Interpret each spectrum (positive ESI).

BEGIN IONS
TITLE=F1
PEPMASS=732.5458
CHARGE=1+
57.0342 5 C3H5O+
59.0467 12
59.0496 79 C3H7O+
99.0801 5 C6H11O+
115.0752 13 C6H11O2+
117.0908 100 C6H13O2+
135.1011 5 C6H15O3+
175.1328 26 C9H19O3+
233.1743 8 C12H25O4+
END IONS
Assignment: Likely PPG (12), CC(O)COC(C)COC(C)COC(C)COC(C)COC(C)COC(C)COC(C)COC(C)COC(C)COC(C)COC(C)CO (C36H74O13, [M+NH4]+). Likely class: Organooxygen compounds. Elutes at 9.1 min.
Possible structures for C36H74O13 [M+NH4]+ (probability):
  PPG (12), CC(O)COC(C)COC(C)COC(C)COC(C)COC(C)COC(C)COC(C)COC(C)COC(C)COC(C)COC(C)CO, p=88%
  none of these, p=12%

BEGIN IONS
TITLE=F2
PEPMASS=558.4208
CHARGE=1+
59.0499 8 C3H7O+
71.0852 18 C5H11+
85.1008 17 C6H13+
87.0436 8 C4H7O2+
89.0594 100 C4H9O2+
107.0700 8 C4H11O3+
117.0908 17 C6H13O2+
127.1479 4 C9H19+
133.0857 89 C6H13O3+
177.1121 24 C8H17O4+
478.2701 28
END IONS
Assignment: [M+NH4]+ of C27H56O10; best candidate, uncertain: CCCCCCCCCOCCOCCOCCOCCOCCOCCOCCOCCOCCO. Elutes at 9.1 min.
Possible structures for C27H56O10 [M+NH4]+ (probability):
  CCCCCCCCCOCCOCCOCCOCCOCCOCCOCCOCCOCCO, p=52%
  none of these, p=48%

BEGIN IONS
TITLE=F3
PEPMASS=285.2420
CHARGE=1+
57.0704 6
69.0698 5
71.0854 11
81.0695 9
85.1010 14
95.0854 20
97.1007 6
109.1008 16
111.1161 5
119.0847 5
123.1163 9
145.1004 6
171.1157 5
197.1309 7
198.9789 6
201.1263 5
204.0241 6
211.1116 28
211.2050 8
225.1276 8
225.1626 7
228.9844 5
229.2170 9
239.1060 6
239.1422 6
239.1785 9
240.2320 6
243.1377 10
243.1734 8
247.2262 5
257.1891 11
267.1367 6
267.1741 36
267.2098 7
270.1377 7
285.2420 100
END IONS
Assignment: Composition C17H33O3+; not identified further. Elutes at 9.1 min.

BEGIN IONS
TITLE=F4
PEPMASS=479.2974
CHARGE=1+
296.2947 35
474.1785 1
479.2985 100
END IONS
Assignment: Tentative composition C25H44NaO7+. The call may need more than this one scan. Elutes at 9.2 min.

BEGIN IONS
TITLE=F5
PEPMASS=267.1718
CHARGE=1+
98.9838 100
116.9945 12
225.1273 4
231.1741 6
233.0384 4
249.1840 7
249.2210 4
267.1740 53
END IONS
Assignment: Tentative formulas, best first: C12H28O4P+ 0.72; C17H24NaO+ 0.13. The first would be C12H27O4P as [M+H]+. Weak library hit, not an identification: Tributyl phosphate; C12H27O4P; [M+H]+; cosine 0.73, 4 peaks. Elutes at 9.2 min.

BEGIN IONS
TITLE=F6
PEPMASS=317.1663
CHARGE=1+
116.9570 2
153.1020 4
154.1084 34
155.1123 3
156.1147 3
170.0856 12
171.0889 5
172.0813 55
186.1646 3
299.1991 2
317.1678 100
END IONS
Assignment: Small ions: 154.1084 C6H12N5+, 153.1020 C8H13N2O+. No formula scored well. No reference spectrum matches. Elutes at 9.3 min.

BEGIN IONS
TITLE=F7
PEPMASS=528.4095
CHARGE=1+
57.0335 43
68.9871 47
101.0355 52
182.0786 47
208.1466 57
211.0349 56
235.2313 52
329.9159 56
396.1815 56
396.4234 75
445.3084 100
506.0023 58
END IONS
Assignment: Composition C26H58NO9+; not identified further. This scan alone may not settle the call. Some main peaks are unassigned, so the spectrum may be mixed. Elutes at 9.5 min.

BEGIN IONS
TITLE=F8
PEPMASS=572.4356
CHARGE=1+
57.0704 4 C4H9+
71.0852 14 C5H11+
85.1008 21 C6H13+
87.0438 5 C4H7O2+
89.0593 100 C4H9O2+
107.0700 9 C4H11O3+
117.0907 7 C6H13O2+
133.0856 86 C6H13O3+
177.1117 24 C8H17O4+
END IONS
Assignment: Tentatively CCCCCCCCCCOCCOCCOCCOCCOCCOCCOCCOCCOCCO or a related isomer (C28H58O10, [M+NH4]+). Likely class: Organooxygen compounds. Elutes at 9.5 min.
Possible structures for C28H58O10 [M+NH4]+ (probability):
  CCCCCCCCCCOCCOCCOCCOCCOCCOCCOCCOCCOCCO, p=53%
  CC(C)CCCCCCCOCCOCCOCCOCCOCCOCCOCCOCCOCCO, p=4%
  none of these, p=43%

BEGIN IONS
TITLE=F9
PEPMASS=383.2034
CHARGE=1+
205.0416 2
267.1201 5 C12H20NaO5+
271.0787 3 C10H16NaO7+
281.1356 4 C13H22NaO5+
298.0078 2
327.1411 39 C14H24NaO7+ loss of C4H8
328.1444 5
372.0796 2
383.2036 100 precursor
END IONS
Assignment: Likely Tributyl citrate, CCCCOC(=O)CC(O)(CC(=O)OCCCC)C(=O)OCCCC (C18H32O7, [M+Na]+). This scan alone may not settle the call. Elutes at 9.7 min.
Possible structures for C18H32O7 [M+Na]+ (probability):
  Tributyl citrate, CCCCOC(=O)CC(O)(CC(=O)OCCCC)C(=O)OCCCC, p=83%
  tris(2-methylpropyl) 2-hydroxypropane-1,2,3-tricarboxylate, CC(C)COC(=O)CC(O)(CC(=O)OCC(C)C)C(=O)OCC(C)C, p=6%
  none of these, p=11%

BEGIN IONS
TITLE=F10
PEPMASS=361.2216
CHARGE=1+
89.0593 8 C4H9O2+
97.1008 5 C7H13+
111.1165 6 C8H15+
129.0180 100 C5H5O4+
133.0857 4 C6H13O3+
157.0129 12 C6H5O5+
185.0805 56 C9H13O4+
195.1228 4 C8H19O5+
343.2618 8
END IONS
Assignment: [M+H]+ of C18H32O7; probably Tributyl citrate, CCCCOC(=O)CC(O)(CC(=O)OCCCC)C(=O)OCCCC or a near isomer. Elutes at 9.7 min.
Possible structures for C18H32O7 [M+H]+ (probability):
  Tributyl citrate, CCCCOC(=O)CC(O)(CC(=O)OCCCC)C(=O)OCCCC, p=44%
  tris(2-methylpropyl) 2-hydroxypropane-1,2,3-tricarboxylate, CC(C)COC(=O)CC(O)(CC(=O)OCC(C)C)C(=O)OCC(C)C, p=11%
  5-hexoxy-3-hexoxycarbonyl-3-hydroxy-5-oxopentanoic acid, CCCCCCOC(=O)CC(O)(CC(=O)O)C(=O)OCCCCCC, p=7%
  CCCCCCOC(=O)CC(O)(CC(=O)OCCCCCC)C(=O)O, p=6%
  tributyl 1-hydroxypropane-1,2,3-tricarboxylate, CCCCOC(=O)CC(C(=O)OCCCC)C(O)C(=O)OCCCC, p=5%
  none of these, p=27%

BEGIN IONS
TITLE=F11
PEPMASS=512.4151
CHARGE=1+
57.0702 9 C4H9+
71.0852 21 C5H11+
73.0646 5 C4H9O+
85.1009 19 C6H13+
89.0594 100 C4H9O2+
99.1168 5 C7H15+
107.0700 8 C4H11O3+
117.0543 13 C5H9O3+
117.0906 7 C6H13O2+
130.0861 4
133.0857 86 C6H13O3+
177.1118 23 C8H17O4+
257.2467 4 C16H33O2+
327.1992 5
END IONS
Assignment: Tentatively Dodecylheptaglycol, CCCCCCCCCCCCOCCOCCOCCOCCOCCOCCOCCO or a related isomer (C26H54O8, [M+NH4]+). Likely class: Organooxygen compounds. Elutes at 9.9 min.
Possible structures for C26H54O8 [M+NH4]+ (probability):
  Dodecylheptaglycol, CCCCCCCCCCCCOCCOCCOCCOCCOCCOCCOCCO, p=68%
  none of these, p=32%

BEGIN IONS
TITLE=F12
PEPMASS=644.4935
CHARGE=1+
57.0705 8 C4H9+
71.0851 22 C5H11+
73.0649 5 C4H9O+
85.1008 18 C6H13+
87.0438 6 C4H7O2+
89.0593 100 C4H9O2+
107.0697 8 C4H11O3+
117.0907 11 C6H13O2+
133.0856 77 C6H13O3+
177.1117 21 C8H17O4+
END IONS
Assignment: Tentatively CCCCCCCCCCCCOCCOCCOCCOCCOCCOCCOCCOCCOCCOCCO or a related isomer (C32H66O11, [M+NH4]+). Likely class: Organooxygen compounds. Elutes at 10.0 min.
Possible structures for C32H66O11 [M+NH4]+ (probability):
  CCCCCCCCCCCCOCCOCCOCCOCCOCCOCCOCCOCCOCCOCCO, p=52%
  none of these, p=48%

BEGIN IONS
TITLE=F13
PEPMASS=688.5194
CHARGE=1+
57.0703 8 C4H9+
71.0851 18 C5H11+
73.0645 7 C4H9O+
85.1008 18 C6H13+
87.0436 9 C4H7O2+
89.0593 100 C4H9O2+
107.0699 9 C4H11O3+
117.0907 12 C6H13O2+
130.0860 6
131.0700 6 C6H11O3+
133.0856 82 C6H13O3+
177.1117 18 C8H17O4+
END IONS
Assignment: Tentatively CCCCCCCCCCCCOCCOCCOCCOCCOCCOCCOCCOCCOCCOCCOCCO or a related isomer (C34H70O12, [M+NH4]+). Likely class: Organooxygen compounds. Elutes at 10.1 min.
Possible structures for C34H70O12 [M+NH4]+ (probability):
  CCCCCCCCCCCCOCCOCCOCCOCCOCCOCCOCCOCCOCCOCCOCCO, p=55%
  none of these, p=45%

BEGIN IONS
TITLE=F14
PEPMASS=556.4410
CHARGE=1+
57.0696 7 C4H9+
71.0852 17 C5H11+
73.0644 7 C4H9O+
85.1008 19 C6H13+
87.0436 5 C4H7O2+
89.0593 100 C4H9O2+
107.0699 9 C4H11O3+
117.0905 7 C6H13O2+
133.0856 79 C6H13O3+
177.1119 22 C8H17O4+
END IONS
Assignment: Tentatively Octaethylene glycol monododecyl ether, CCCCCCCCCCCCOCCOCCOCCOCCOCCOCCOCCOCCO or a related isomer (C28H58O9, [M+NH4]+). Elutes at 10.1 min.
Possible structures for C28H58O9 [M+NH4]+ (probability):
  Octaethylene glycol monododecyl ether, CCCCCCCCCCCCOCCOCCOCCOCCOCCOCCOCCOCCO, p=57%
  none of these, p=43%

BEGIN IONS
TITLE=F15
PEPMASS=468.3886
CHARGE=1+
57.0705 7 C4H9+
71.0852 16 C5H11+
85.1008 16 C6H13+
89.0593 100
107.0699 9 C4H11O3+
130.0861 4
133.0856 87
177.1118 23
195.1223 5 C8H19O5+
239.1484 7 C10H23O6+
283.1748 15 C12H27O7+
END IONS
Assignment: Ion C24H54NO7+, likely [M+NH4]+ of C24H50O7; structure open. Elutes at 10.2 min.
Possible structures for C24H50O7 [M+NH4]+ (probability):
  Hexaethylene glycol monododecyl ether, CCCCCCCCCCCCOCCOCCOCCOCCOCCOCCO, p=38%
  CCCCCCCCCCC(C)OCCOCCOCCOCCOCCOCCO (in silico), p=5%
  none of these, p=57%

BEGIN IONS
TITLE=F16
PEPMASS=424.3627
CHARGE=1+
57.0703 6 C4H9+
71.0852 13 C5H11+
85.1007 14 C6H13+
89.0593 100
107.0702 8 C4H11O3+
130.0852 6
133.0856 88
151.0961 13 C6H15O4+
177.1119 18
195.1229 8 C8H19O5+
239.1485 37 C10H23O6+
406.2773 5
END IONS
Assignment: [M+NH4]+ of C22H46O6; probably Laureth-5, CCCCCCCCCCCCOCCOCCOCCOCCOCCO or a near isomer. Elutes at 10.2 min.
Possible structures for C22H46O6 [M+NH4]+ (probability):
  Laureth-5, CCCCCCCCCCCCOCCOCCOCCOCCOCCO, p=24%
  CCCCCCCCCCC(C)OCCOCCOCCOCCOCCO, p=17%
  CCCCCCCCCC(CC)OCCOCCOCCOCCOCCO, p=9%
  CCCCCCCC(CCCC)OCCOCCOCCOCCOCCO, p=4%
  none of these, p=46%

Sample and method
Source given for the study: environmental samples
Mass spectrometer: LTQ Orbitrap Elite
Sample metadata: site: Border Field; material: aerosol; latitude and longitude as deposited: 32.54 N, 117.12 W; setting: coastal air; method: LC-MS/MS positive mode, LTQ Orbitrap Elite
Title: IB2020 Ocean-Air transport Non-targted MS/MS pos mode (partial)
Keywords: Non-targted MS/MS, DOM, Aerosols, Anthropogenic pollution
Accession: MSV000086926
